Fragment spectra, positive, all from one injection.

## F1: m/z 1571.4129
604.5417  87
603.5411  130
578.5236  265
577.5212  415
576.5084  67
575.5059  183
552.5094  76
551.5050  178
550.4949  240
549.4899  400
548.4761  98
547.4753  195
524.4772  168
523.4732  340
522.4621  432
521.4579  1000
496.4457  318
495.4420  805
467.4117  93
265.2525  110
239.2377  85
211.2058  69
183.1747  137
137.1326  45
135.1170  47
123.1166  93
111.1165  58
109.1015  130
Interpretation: Composition C98H188NO12+; not identified further. Another ion of the same compound would help confirm this. Some main peaks are unassigned, so the spectrum may be mixed. RT 1215 s. Collision energy 27.5.

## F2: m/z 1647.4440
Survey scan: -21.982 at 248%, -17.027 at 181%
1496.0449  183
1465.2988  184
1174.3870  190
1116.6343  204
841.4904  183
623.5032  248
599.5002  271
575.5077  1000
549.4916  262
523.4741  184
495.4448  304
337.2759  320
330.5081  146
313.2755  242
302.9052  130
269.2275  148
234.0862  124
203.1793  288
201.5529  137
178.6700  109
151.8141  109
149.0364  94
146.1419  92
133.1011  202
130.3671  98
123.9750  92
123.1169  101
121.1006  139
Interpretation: Composition C104H192NO12+; not identified further. Another ion of the same compound would help confirm this. Some main peaks are unassigned, so the spectrum may be mixed. RT 1216 s. Collision energy 27.5.

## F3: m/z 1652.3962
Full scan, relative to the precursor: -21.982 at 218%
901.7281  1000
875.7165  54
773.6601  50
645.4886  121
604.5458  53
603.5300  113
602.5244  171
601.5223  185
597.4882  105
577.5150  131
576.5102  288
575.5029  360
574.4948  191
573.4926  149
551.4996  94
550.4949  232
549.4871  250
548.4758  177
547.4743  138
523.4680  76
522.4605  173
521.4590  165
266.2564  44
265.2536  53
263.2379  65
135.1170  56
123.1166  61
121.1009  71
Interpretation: Composition C104H188NaO12+; not identified further. Another ion of the same compound would help confirm this. Some main peaks are unassigned, so the spectrum may be mixed. RT 1216 s. Collision energy 27.5.

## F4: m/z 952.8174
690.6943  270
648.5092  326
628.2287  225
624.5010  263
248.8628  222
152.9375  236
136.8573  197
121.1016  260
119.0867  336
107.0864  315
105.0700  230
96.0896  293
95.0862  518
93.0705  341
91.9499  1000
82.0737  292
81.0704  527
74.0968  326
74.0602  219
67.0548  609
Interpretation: Small ions: 121.1016 C9H13+, 119.0867 C9H11+, 107.0864 C8H11+, 105.0700 C8H9+, 95.0862 C7H11+, 93.0705 C7H9+, 81.0704 C6H9+, 74.0968 C4H12N+, 74.0602 C3H8NO+, 67.0548 C5H7+. The spectrum may be mixed. RT 1216 s. Collision energy 27.5.

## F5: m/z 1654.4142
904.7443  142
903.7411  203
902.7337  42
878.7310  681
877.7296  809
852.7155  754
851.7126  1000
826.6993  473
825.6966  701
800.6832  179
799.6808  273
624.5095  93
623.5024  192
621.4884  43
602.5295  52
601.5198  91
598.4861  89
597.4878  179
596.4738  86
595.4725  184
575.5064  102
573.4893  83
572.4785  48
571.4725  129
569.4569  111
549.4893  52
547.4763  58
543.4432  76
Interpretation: Tentative composition C106H189O12+. Another ion of the same compound would help confirm this. Some main peaks are unassigned, so the spectrum may be mixed. RT 1218 s. Collision energy 27.5.

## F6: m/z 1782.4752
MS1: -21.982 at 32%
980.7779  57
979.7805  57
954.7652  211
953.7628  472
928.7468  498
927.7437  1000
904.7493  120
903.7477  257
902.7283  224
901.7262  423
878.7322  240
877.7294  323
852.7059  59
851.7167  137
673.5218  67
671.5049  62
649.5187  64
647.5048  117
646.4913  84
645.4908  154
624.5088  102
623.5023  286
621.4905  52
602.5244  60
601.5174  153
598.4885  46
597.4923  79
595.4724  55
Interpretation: Tentative composition C116H197O12+. Another ion of the same compound would help confirm this. Some main peaks are unassigned, so the spectrum may be mixed. RT 1218 s. Collision energy 27.5.

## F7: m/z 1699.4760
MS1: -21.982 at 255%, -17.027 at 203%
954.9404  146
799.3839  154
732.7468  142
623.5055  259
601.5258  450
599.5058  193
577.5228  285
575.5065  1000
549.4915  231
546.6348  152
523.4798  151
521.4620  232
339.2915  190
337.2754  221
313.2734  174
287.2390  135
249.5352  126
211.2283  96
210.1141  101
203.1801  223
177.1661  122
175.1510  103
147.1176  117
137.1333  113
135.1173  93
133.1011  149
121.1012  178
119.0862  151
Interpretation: Tentative composition C108H196NO12+. Another ion of the same compound would help confirm this. Some main peaks are unassigned, so the spectrum may be mixed. RT 1218 s. Collision energy 27.5.

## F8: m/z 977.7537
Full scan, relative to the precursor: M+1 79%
977.7597  1000 "precursor"
695.4986  169 "C45H68NaO4+"
673.5157  202
651.5333  84
647.5055  252
603.5311  91 "C37H72NaO4+"
339.2877  94
149.1335  92 "C11H17+"
147.1173  84 "C11H15+"
133.1016  140 "C10H13+"
121.1017  158 "C9H13+"
119.0861  90 "C9H11+"
117.0703  93 "C9H9+"
109.1015  105 "C8H13+"
107.0858  124 "C8H11+"
105.0704  126 "C8H9+"
97.1017  82 "C7H13+"
96.0893  92
95.0859  326 "C7H11+"
93.0701  144 "C7H9+"
91.9542  280
91.9478  153
91.0545  149 "C7H7+"
83.0858  149 "C6H11+"
82.0735  83
81.0701  355 "C6H9+"
79.0545  160 "C6H7+"
69.0702  129 "C5H9+"
Interpretation: Tentative composition C63H102NaO6+. RT 1218 s. Collision energy 27.5.

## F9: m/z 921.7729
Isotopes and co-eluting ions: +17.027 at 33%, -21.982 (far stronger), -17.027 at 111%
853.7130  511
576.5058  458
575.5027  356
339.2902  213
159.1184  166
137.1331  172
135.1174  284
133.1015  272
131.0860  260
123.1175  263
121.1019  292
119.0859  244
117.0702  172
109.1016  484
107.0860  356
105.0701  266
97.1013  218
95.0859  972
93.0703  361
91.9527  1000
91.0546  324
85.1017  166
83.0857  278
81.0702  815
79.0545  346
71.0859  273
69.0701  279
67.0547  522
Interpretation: Composition C59H102NO6+; not identified further. The selected precursor is its M+1 isotope peak. Estimated probability 0.97. RT 1219 s. Collision energy 27.5.

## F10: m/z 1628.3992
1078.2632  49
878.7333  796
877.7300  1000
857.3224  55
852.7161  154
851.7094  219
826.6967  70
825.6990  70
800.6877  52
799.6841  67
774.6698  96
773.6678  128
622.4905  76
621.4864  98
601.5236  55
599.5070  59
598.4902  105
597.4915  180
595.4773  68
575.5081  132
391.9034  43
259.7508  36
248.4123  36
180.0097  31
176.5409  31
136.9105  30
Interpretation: Composition C102H188NaO12+; not identified further. Another ion of the same compound would help confirm this. Some main peaks are unassigned, so the spectrum may be mixed. RT 1220 s. Collision energy 27.5.

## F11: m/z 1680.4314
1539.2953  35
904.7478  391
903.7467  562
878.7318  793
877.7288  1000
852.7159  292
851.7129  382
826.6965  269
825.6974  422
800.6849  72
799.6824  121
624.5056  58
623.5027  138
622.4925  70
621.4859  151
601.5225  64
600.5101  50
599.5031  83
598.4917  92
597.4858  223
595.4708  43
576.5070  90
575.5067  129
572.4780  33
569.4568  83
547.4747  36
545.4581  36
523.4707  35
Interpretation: Composition C106H192NaO12+; not identified further. Another ion of the same compound would help confirm this. Some main peaks are unassigned, so the spectrum may be mixed. RT 1221 s. Collision energy 27.5.

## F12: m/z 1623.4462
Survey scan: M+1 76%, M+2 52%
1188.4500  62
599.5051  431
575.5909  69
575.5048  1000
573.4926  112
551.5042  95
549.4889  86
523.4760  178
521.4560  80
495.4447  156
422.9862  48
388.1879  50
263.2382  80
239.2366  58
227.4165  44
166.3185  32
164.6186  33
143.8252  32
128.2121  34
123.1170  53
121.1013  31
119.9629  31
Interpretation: Composition C102H192NO12+; not identified further. Another ion of the same compound would help confirm this. Some main peaks are unassigned, so the spectrum may be mixed. RT 1221 s. Collision energy 27.5.

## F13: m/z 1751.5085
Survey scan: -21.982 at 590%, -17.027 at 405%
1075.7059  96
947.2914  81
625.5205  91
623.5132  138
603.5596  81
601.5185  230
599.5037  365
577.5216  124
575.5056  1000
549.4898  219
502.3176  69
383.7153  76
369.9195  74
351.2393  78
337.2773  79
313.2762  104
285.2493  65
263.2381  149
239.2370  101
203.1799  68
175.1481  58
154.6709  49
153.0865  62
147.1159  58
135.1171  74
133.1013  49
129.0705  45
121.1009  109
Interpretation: Composition C112H200NO12+; not identified further. Another ion of the same compound would help confirm this. Some main peaks are unassigned, so the spectrum may be mixed. RT 1221 s. Collision energy 27.5.

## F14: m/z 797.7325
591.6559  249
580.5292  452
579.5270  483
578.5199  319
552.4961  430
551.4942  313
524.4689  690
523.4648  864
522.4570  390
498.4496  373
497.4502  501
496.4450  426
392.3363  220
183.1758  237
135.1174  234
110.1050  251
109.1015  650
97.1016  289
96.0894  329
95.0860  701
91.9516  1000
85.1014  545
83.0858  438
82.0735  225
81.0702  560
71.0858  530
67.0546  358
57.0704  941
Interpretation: Small ions: 135.1174 C10H15+, 109.1015 C8H13+, 97.1016 C7H13+, 95.0860 C7H11+, 85.1014 C6H13+, 83.0858 C6H11+, 81.0702 C6H9+, 71.0858 C5H11+, 67.0546 C5H7+, 57.0704 C4H9+. RT 1221 s. Collision energy 27.5.

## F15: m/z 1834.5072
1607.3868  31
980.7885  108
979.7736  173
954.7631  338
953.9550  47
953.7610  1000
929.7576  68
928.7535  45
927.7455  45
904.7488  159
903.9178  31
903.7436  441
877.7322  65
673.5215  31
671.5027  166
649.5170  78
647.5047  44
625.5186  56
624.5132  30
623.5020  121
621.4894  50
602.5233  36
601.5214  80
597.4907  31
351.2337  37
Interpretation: Tentative composition C120H201O12+. Another ion of the same compound would help confirm this. Some main peaks are unassigned, so the spectrum may be mixed. RT 1224 s. Collision energy 27.5.

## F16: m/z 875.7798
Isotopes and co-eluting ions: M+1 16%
602.5147  468 "C38H68NO4+"
601.5110  510
600.5096  189
578.5150  709 "C36H68NO4+"
577.5114  1000
576.5065  572
575.4971  190 "C32H67N2O6+"
264.2415  176
124.1207  155
123.1171  275 "C9H15+"
121.1018  202 "C9H13+"
110.1049  178
109.1015  433 "C8H13+"
107.0860  144 "C8H11+"
97.1015  164 "C7H13+"
96.0891  261
95.0858  868 "C7H11+"
93.0702  198 "C7H9+"
91.9514  205
85.1015  187 "C6H13+"
84.0891  147
83.0858  309 "C6H11+"
82.0734  299
81.0701  757 "C6H9+"
71.0858  307 "C5H11+"
69.0702  231 "C5H9+"
68.0579  140
67.0546  475 "C5H7+"
Interpretation: Tentative composition C54H103N2O6+. Another ion of the same compound would help confirm this. Estimated probability 0.76. RT 1226 s. Collision energy 27.5.

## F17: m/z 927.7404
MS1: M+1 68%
927.7443  1000 "precursor"
671.5022  208 "C43H68NaO4+"
649.5180  91
647.5091  45 "C43H67O4+"
645.4904  112
629.5450  42 "C39H74NaO4+"
628.5421  42
623.5074  44
599.5043  112
597.4899  47
577.5179  110
575.5101  42 "C37H67O4+"
351.2293  82 "C22H32NaO2+"
135.1178  55 "C10H15+"
123.1178  53 "C9H15+"
121.1014  63 "C9H13+"
109.1018  83 "C8H13+"
103.0832  54
95.0860  151 "C7H11+"
93.0704  55 "C7H9+"
91.9518  57
91.0548  44 "C7H7+"
83.0859  57 "C6H11+"
81.0702  120 "C6H9+"
79.0547  43 "C6H7+"
71.0859  51 "C5H11+"
69.0702  60 "C5H9+"
67.0546  89 "C5H7+"
Interpretation: Tentative composition C59H100NaO6+. RT 1226 s. Collision energy 27.5.

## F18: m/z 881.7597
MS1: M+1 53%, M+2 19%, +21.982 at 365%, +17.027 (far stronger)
881.7614  598 "precursor"
601.5225  170 "C39H69O4+"
599.5052  1000 "C39H67O4+"
543.4780  315 "C36H63O3+"
525.4681  361 "C36H61O2+"
339.2906  440 "C21H39O3+"
261.2220  388 "C18H29O+"
175.1494  185 "C13H19+"
163.1486  254 "C12H19+"
161.1331  182 "C12H17+"
149.1330  266 "C11H17+"
137.1332  169 "C10H17+"
135.1172  416 "C10H15+"
133.1016  160 "C10H13+"
123.1171  361 "C9H15+"
121.1016  479 "C9H13+"
119.0859  183 "C9H11+"
111.1170  187 "C8H15+"
109.1015  510 "C8H13+"
107.0859  220 "C8H11+"
97.1015  356 "C7H13+"
95.0858  946 "C7H11+"
93.0702  266 "C7H9+"
91.9526  161
83.0857  487 "C6H11+"
81.0701  835 "C6H9+"
69.0702  422 "C5H9+"
67.0546  467 "C5H7+"
Interpretation: Tentative composition C57H101O6+. RT 1226 s. Collision energy 27.5.

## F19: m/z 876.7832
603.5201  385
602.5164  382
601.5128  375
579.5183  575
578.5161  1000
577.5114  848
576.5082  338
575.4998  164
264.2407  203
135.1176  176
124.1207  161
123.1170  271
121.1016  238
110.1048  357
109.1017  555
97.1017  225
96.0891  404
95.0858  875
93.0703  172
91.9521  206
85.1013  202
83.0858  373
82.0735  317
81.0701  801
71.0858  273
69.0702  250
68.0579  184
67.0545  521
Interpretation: Small ions: 135.1176 C10H15+, 123.1170 C9H15+, 121.1016 C9H13+, 109.1017 C8H13+, 97.1017 C7H13+, 95.0858 C7H11+, 93.0703 C7H9+, 85.1013 C6H13+, 83.0858 C6H11+, 81.0701 C6H9+, 71.0858 C5H11+, 69.0702 C5H9+, 67.0545 C5H7+. RT 1226 s. Collision energy 27.5.

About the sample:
Mass spectrometer: Thermo Q Exactive Orbitrap
This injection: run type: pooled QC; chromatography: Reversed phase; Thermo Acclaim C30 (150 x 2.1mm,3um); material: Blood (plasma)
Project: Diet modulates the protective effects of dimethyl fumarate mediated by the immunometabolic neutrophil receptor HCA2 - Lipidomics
